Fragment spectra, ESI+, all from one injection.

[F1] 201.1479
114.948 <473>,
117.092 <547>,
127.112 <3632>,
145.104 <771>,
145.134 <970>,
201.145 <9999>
Fragments with one fitting formula: 145.134 C7H17N2O+, 127.112 C8H15O+. Tentative formulas, best first: C11H21O3+, score 0.10. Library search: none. Observed at 484 s.

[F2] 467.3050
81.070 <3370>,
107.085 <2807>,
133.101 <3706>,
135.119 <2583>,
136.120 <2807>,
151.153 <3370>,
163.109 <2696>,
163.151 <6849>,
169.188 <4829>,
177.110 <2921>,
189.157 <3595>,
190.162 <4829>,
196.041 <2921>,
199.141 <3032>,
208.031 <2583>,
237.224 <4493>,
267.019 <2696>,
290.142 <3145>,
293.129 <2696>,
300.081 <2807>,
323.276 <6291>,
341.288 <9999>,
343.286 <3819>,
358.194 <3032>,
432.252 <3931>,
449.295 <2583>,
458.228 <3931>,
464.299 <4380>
Mass differences fit H2O to 449.295. Fragments with one fitting formula: 133.101 C10H13+, 107.085 C8H11+, 81.070 C6H9+. No confident formula. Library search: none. Observed at 507 s.

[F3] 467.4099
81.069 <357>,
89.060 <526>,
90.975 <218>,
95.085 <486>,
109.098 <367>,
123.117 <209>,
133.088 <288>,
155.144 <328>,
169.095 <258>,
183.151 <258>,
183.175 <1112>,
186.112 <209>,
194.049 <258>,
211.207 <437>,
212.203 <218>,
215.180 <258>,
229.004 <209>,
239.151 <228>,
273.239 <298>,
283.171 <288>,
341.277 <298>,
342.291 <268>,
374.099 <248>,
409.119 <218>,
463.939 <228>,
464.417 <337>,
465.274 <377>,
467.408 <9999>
Tentative composition C29H55O4+. Observed at 563 s.

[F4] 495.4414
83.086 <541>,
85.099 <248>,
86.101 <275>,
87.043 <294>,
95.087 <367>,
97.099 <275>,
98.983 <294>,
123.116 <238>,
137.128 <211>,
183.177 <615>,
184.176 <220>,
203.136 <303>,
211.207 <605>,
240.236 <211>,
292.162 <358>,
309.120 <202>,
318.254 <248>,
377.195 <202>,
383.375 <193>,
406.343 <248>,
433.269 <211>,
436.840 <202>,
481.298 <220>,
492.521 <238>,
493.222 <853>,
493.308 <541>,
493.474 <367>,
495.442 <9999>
Fragments with one fitting formula: 123.116 C9H15+, 83.086 C6H11+. No confident formula. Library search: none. Observed at 595 s.

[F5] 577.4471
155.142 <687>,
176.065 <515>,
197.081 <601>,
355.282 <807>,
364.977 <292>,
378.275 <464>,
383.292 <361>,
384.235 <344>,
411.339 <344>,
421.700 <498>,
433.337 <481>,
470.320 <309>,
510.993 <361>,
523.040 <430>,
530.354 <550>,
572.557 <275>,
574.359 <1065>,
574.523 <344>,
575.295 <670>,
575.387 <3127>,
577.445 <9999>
Tentative composition C33H62NaO6+. This ion alone may not settle the call. Observed at 611 s.

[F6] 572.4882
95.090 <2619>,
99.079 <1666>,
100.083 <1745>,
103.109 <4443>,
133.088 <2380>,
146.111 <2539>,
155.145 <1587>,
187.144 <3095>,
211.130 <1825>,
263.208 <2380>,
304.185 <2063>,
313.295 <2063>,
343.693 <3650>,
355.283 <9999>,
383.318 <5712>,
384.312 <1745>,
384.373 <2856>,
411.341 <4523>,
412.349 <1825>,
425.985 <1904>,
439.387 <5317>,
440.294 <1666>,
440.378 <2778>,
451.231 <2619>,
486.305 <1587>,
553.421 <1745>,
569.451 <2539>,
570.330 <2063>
The ion is C33H66NO6+. Some main peaks are unassigned, so the spectrum may be mixed. Observed at 615 s.

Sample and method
Organism: Homo sapiens
Instrument: maXis
Study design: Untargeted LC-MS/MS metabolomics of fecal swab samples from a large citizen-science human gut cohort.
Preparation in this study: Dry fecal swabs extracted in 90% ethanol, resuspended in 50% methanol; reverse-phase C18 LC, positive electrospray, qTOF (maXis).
Clinical group: unhealthy (not otherwise specified)
Extract: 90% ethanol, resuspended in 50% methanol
Material: feces
Dataset: AmericanGut3K dataset
Repository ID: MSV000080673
